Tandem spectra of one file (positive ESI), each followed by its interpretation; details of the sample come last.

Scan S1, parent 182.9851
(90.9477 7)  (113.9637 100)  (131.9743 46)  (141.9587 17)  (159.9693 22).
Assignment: Likely inorganic or metal-containing ion. (p = 0.80). Elutes at 0.1 min.

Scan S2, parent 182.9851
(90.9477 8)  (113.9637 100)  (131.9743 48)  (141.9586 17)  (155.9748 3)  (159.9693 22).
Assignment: Likely inorganic or metal-containing ion. (p = 0.80). Elutes at 0.2 min.

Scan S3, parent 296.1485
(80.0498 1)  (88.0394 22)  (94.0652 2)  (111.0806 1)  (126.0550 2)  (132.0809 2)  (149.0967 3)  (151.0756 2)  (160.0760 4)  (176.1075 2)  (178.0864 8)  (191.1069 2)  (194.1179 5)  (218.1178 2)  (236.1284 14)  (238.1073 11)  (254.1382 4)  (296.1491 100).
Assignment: Ion C15H22NO5+, likely [M+H]+ of C15H21NO5; structure open. (p = 0.72). Elutes at 1.7 min.
Peak formulas, by exact mass: 80.0498: C5H6N+ | 88.0394: C3H6NO2+ | 94.0652: C6H8N+ | 111.0806: C7H11O+ | 126.0550: C6H8NO2+ | 132.0809: C9H10N+ | 149.0967: C10H13O+ | 151.0756: C9H11O2+ | 160.0760: C10H10NO+ | 176.1075: C11H14NO+ | 178.0864: C10H12NO2+ | 191.1069: C12H15O2+ | 194.1179: C11H16NO2+ | 218.1178: C13H16NO2+ (loss of C2H6O3) | 236.1284: C13H18NO3+ (loss of C2H4O2) | 238.1073: C12H16NO4+ (loss of C3H6O) | 254.1382: C13H20NO4+ (loss of C2H2O) | 296.1491: C15H22NO5+ precursor

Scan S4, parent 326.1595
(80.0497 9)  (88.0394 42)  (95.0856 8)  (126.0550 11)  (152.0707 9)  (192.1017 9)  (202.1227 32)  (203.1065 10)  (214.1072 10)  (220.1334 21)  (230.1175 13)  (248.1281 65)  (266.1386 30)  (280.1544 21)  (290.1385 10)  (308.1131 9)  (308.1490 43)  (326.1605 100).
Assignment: Ion formula C16H24NO6+; adduct and structure open. Likely class: Carboxylic acids and derivatives. A better scan would help confirm this. (p = 0.96). Elutes at 2.9 min.
Peak formulas, by exact mass: 80.0497: C5H6N+ | 88.0394: C3H6NO2+ | 95.0856: C7H11+ | 126.0550: C6H8NO2+ | 152.0707: C8H10NO2+ | 192.1017: C11H14NO2+ | 202.1227: C13H16NO+ | 203.1065: C13H15O2+ | 214.1072: C10H16NO4+ | 220.1334: C13H18NO2+ | 230.1175: C14H16NO2+ (loss of C2H8O4) | 248.1281: C14H18NO3+ (loss of C2H6O3) | 266.1386: C14H20NO4+ (loss of C2H4O2) | 280.1544: C15H22NO4+ (loss of CH2O2) | 290.1385: C16H20NO4+ (loss of 2 H2O) | 308.1490: C16H22NO5+ (loss of H2O) | 326.1605: C16H24NO6+ precursor

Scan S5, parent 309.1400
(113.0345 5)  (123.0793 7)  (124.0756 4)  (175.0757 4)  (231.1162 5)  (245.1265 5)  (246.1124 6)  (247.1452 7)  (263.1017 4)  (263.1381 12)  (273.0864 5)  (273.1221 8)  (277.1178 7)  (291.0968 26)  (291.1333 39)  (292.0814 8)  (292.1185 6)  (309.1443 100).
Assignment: By mass alone: 124.0756 C7H10NO+, 113.0345 C4H5N2O2+. Elutes at 3.0 min.

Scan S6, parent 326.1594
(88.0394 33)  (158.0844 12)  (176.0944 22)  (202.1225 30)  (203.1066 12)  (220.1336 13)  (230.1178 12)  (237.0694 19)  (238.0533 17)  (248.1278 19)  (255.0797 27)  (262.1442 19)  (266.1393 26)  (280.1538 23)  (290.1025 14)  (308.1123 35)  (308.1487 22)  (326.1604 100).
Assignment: Ion C16H24NO6+, likely [M+H]+ of C16H23NO6; structure open. (p = 0.84). Elutes at 3.1 min.
Peak formulas, by exact mass: 88.0394: C3H6NO2+ | 202.1225: C13H16NO+ | 203.1066: C13H15O2+ | 220.1336: C13H18NO2+ | 230.1178: C14H16NO2+ (loss of C2H8O4) | 248.1278: C14H18NO3+ (loss of C2H6O3) | 262.1442: C15H20NO3+ (loss of CH2O2 + H2O) | 266.1393: C14H20NO4+ (loss of C2H4O2) | 280.1538: C15H22NO4+ (loss of CH2O2) | 308.1487: C16H22NO5+ (loss of H2O) | 326.1604: C16H24NO6+ precursor

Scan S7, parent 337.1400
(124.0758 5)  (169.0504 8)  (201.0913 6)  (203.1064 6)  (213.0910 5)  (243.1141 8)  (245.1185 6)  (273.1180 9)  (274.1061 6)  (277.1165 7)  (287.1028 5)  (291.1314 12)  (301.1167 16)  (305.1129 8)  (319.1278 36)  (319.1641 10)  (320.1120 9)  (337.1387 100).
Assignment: Ion formula probably C16H21N2O6+. Elutes at 3.1 min.

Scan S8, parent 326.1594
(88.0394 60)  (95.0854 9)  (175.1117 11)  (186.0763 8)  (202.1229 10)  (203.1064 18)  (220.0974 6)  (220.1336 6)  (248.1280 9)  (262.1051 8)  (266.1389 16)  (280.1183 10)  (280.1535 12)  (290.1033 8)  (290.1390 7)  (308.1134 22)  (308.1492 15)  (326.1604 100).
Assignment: Ion C16H24NO6+, likely [M+H]+ of C16H23NO6; structure open. (p = 0.86). Elutes at 3.2 min.
Peak formulas, by exact mass: 88.0394: C3H6NO2+ | 95.0854: C7H11+ | 175.1117: C12H15O+ | 186.0763: C8H12NO4+ | 202.1229: C13H16NO+ | 203.1064: C13H15O2+ | 220.0974: C12H14NO3+ | 220.1336: C13H18NO2+ | 248.1280: C14H18NO3+ (loss of C2H6O3) | 266.1389: C14H20NO4+ (loss of C2H4O2) | 280.1183: C14H18NO5+ (loss of C2H6O) | 290.1390: C16H20NO4+ (loss of 2 H2O) | 308.1492: C16H22NO5+ (loss of H2O) | 326.1604: C16H24NO6+ precursor

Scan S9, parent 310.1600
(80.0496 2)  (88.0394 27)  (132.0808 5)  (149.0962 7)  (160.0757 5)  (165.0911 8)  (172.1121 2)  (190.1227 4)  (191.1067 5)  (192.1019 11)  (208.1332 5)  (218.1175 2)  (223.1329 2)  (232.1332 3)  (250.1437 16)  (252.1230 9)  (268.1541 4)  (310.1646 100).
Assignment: Likely calcium adduct ion: CaC11H30N2O3S+. (p = 0.53). Elutes at 3.2 min.

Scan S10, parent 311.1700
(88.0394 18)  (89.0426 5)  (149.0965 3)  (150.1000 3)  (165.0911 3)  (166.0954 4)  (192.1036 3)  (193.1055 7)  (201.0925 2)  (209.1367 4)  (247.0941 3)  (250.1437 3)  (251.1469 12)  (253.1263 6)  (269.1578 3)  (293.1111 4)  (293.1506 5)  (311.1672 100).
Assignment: By mass alone: 88.0394 C3H6NO2+. Elutes at 3.2 min.

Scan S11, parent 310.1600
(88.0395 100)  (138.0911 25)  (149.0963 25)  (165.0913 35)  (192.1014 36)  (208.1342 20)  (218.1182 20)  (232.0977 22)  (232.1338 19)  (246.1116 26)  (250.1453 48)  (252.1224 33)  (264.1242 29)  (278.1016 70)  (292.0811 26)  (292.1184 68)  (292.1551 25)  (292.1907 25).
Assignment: By mass alone: 165.0913 C10H13O2+, 149.0963 C10H13O+, 138.0911 C8H12NO+, 88.0395 C3H6NO2+. Elutes at 3.4 min.

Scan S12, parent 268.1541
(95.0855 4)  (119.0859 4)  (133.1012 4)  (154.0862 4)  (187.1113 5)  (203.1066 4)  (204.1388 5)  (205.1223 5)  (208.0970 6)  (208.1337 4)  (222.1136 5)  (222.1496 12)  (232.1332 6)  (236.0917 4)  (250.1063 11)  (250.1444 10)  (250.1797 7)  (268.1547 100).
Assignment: Ion formula probably C14H22NO4+. (p = 0.61). Elutes at 3.4 min.
Peak formulas, by exact mass: 95.0855: C7H11+ | 119.0859: C9H11+ | 133.1012: C10H13+ | 154.0862: C8H12NO2+ | 187.1113: C13H15O+ (loss of CH7NO3) | 203.1066: C13H15O2+ (loss of CH7NO2) | 204.1388: C13H18NO+ (loss of CH2O2 + H2O) | 205.1223: C13H17O2+ (loss of CH5NO2) | 208.0970: C11H14NO3+ (loss of C3H8O) | 208.1337: C12H18NO2+ (loss of C2H4O2) | 222.1136: C12H16NO3+ (loss of C2H6O) | 222.1496: C13H20NO2+ (loss of CH2O2) | 232.1332: C14H18NO2+ (loss of 2 H2O) | 250.1444: C14H20NO3+ (loss of H2O) | 268.1547: C14H22NO4+ precursor

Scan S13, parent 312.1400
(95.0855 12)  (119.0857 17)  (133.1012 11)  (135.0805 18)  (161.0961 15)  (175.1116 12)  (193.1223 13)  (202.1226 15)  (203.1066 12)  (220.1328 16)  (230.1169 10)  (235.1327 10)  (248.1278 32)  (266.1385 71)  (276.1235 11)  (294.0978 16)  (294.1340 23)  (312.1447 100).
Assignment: By mass alone: 135.0805 C9H11O+, 133.1012 C10H13+, 119.0857 C9H11+, 95.0855 C7H11+. Elutes at 3.6 min.

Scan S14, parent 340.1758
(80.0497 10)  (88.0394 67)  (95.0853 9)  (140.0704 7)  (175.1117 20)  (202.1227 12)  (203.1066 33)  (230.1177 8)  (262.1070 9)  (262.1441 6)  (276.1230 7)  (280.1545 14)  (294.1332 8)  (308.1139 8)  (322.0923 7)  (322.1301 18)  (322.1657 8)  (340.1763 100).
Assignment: Ion C17H26NO6+, likely [M+H]+ of C17H25NO6; structure open. (p = 0.85). Elutes at 3.8 min.
Peak formulas, by exact mass: 80.0497: C5H6N+ | 88.0394: C3H6NO2+ | 95.0853: C7H11+ | 140.0704: C7H10NO2+ | 175.1117: C12H15O+ | 202.1227: C13H16NO+ | 203.1066: C13H15O2+ | 230.1177: C14H16NO2+ | 262.1070: C14H16NO4+ (loss of C3H10O2) | 262.1441: C15H20NO3+ (loss of C2H6O3) | 276.1230: C15H18NO4+ (loss of C2H8O2) | 280.1545: C15H22NO4+ (loss of C2H4O2) | 294.1332: C15H20NO5+ (loss of C2H6O) | 322.1657: C17H24NO5+ (loss of H2O) | 340.1763: C17H26NO6+ precursor

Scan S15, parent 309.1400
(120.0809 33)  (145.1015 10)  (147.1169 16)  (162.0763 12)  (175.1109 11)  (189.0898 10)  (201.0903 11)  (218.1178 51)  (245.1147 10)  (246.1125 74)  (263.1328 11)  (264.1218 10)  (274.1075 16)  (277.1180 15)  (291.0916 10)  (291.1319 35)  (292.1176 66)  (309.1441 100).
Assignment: Likely calcium adduct ion: CaC10H27N3O3S+. (p = 0.59). Elutes at 3.8 min.

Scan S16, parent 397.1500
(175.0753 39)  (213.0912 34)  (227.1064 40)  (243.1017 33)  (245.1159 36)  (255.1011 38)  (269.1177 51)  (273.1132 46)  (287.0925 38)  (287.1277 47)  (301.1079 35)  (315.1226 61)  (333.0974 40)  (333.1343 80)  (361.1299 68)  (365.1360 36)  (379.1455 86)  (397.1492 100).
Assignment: Ion C19H25O9+, likely [M+H]+ of C19H24O9; structure open. (p = 0.95). Elutes at 3.9 min.
Peak formulas, by exact mass: 175.0753: C11H11O2+ | 213.0912: C14H13O2+ | 227.1064: C15H15O2+ | 243.1017: C15H15O3+ | 255.1011: C16H15O3+ | 269.1177: C17H17O3+ | 273.1132: C16H17O4+ | 287.0925: C16H15O5+ | 287.1277: C17H19O4+ | 301.1079: C17H17O5+ (loss of C2H8O4) | 315.1226: C18H19O5+ (loss of CH6O4) | 333.0974: C17H17O7+ (loss of C2H8O2) | 333.1343: C18H21O6+ (loss of CH2O2 + H2O) | 397.1492: C19H25O9+ precursor

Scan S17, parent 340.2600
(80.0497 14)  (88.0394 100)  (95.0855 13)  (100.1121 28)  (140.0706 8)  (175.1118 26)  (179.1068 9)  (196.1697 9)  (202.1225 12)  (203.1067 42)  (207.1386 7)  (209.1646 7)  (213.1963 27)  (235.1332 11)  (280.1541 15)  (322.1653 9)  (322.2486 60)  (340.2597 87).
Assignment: Ion C18H34N3O3+, likely [M+H]+ of C18H33N3O3; structure open. A better scan would help confirm this. (p = 0.79). Elutes at 3.9 min.
Peak formulas, by exact mass: 80.0497: C5H6N+ | 88.0394: C3H6NO2+ | 95.0855: C7H11+ | 100.1121: C6H14N+ | 140.0706: C7H10NO2+ | 175.1118: C12H15O+ | 179.1068: C11H15O2+ | 196.1697: C12H22NO+ | 207.1386: C13H19O2+ | 209.1646: C12H21N2O+ | 213.1963: C12H25N2O+ | 322.2486: C18H32N3O2+ (loss of H2O) | 340.2597: C18H34N3O3+ precursor
Candidates for C18H33N3O3 [M+H]+, with the chance of each: O=C1CCCCCNC(=O)CCCCC(=O)NCCCCCCN1 (in silico) 0.14 | O=C1CCCCCNC(=O)CCCCCNC(=O)CCCCCN1 0.10 | not listed 0.76

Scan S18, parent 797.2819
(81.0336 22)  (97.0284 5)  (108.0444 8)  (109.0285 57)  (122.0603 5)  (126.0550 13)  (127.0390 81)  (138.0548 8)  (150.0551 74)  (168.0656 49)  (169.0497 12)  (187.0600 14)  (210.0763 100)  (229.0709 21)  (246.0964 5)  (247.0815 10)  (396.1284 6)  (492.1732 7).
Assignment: Ion formula probably C32H49N2O21+. (p = 0.55). Elutes at 4.0 min.
Peak formulas, by exact mass: 81.0336: C5H5O+ | 97.0284: C5H5O2+ | 108.0444: C6H6NO+ | 109.0285: C6H5O2+ | 122.0603: C7H8NO+ | 126.0550: C6H8NO2+ | 127.0390: C6H7O3+ | 138.0548: C7H8NO2+ | 150.0551: C8H8NO2+ | 168.0656: C8H10NO3+ | 169.0497: C8H9O4+ | 187.0600: C8H11O5+ | 210.0763: C10H12NO4+ | 229.0709: C10H13O6+ | 247.0815: C10H15O7+ | 396.1284: C18H22NO9+ | 492.1732: C20H30NO13+

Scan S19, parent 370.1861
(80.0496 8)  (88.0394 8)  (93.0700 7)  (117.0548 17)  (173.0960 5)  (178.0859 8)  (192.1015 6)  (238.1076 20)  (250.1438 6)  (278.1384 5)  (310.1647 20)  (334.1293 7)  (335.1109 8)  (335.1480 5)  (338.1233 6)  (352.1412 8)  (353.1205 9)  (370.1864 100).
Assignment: Ion formula probably C18H28NO7+. (p = 0.83). Elutes at 4.0 min.
Peak formulas, by exact mass: 80.0496: C5H6N+ | 88.0394: C3H6NO2+ | 93.0700: C7H9+ | 117.0548: C5H9O3+ | 173.0960: C12H13O+ | 178.0859: C10H12NO2+ | 192.1015: C11H14NO2+ | 238.1076: C12H16NO4+ | 250.1438: C14H20NO3+ | 278.1384: C15H20NO4+ (loss of C3H8O3) | 310.1647: C16H24NO5+ (loss of C2H4O2) | 335.1480: C18H23O6+ (loss of H2O + NH3) | 370.1864: C18H28NO7+ precursor

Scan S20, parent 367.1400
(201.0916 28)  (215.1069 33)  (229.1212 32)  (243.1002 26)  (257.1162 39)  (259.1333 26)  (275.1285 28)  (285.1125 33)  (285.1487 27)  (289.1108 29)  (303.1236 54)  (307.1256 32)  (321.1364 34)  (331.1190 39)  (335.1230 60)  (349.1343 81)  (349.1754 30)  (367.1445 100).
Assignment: Losses from the precursor: 2 H2O to 331.1190, CH2O2 + H2O to 303.1236. Elutes at 4.0 min.

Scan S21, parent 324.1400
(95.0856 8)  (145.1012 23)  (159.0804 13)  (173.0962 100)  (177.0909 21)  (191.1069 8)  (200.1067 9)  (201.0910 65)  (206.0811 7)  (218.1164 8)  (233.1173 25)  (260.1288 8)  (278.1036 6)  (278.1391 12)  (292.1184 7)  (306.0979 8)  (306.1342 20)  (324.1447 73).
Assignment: Likely calcium adduct ion: CaC16H27NOCl+. (p = 0.54). Elutes at 4.0 min.

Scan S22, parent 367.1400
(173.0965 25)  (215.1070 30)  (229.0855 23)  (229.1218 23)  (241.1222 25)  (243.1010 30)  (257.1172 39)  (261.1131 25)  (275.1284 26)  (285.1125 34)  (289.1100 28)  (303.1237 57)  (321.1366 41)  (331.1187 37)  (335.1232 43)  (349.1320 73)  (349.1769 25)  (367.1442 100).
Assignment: Losses from the precursor: 2 H2O to 331.1187, CH2O2 + H2O to 303.1237. Elutes at 4.1 min.

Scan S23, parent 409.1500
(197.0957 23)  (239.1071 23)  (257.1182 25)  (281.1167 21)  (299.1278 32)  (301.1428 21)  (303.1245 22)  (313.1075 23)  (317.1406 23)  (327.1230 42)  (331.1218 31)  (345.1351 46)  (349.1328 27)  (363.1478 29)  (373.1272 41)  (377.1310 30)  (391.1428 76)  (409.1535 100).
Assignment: Losses from the precursor: CH2O2 + H2O to 345.1351. Elutes at 4.1 min.

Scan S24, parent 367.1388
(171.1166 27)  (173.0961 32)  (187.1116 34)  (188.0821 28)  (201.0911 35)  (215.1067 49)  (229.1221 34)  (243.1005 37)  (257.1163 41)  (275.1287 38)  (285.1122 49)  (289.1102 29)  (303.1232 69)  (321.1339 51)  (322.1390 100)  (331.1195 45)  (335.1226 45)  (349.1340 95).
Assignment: Losses from the precursor: CH2O2 to 321.1339, CH2O2 + H2O to 303.1232. By mass alone: 171.1166 C13H15+. Elutes at 4.2 min.

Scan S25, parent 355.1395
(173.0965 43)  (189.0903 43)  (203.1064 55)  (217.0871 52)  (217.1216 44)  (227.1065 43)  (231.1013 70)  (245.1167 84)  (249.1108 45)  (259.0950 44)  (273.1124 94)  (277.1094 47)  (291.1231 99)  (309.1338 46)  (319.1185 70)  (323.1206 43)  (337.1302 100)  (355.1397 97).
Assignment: Ion C17H23O8+, likely [M+H]+ of C17H22O8; structure open. (p = 0.94). Elutes at 4.2 min.
Peak formulas, by exact mass: 173.0965: C12H13O+ | 189.0903: C12H13O2+ | 203.1064: C13H15O2+ | 217.1216: C14H17O2+ | 227.1065: C15H15O2+ | 231.1013: C14H15O3+ | 245.1167: C15H17O3+ | 273.1124: C16H17O4+ (loss of CH6O4) | 291.1231: C16H19O5+ (loss of CH2O2 + H2O) | 309.1338: C16H21O6+ (loss of CH2O2) | 319.1185: C17H19O6+ (loss of 2 H2O) | 355.1397: C17H23O8+ precursor

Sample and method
Source given for the study: environmental samples
Acquired on: Q Exactive
Sample metadata: material: seawater dissolved organic matter; method: C18 reverse phase, positive ESI, Q Exactive; latitude and longitude as deposited: 34.85 N, 121.57 W; extract: PPL solid-phase extraction, methanol elution
Dataset: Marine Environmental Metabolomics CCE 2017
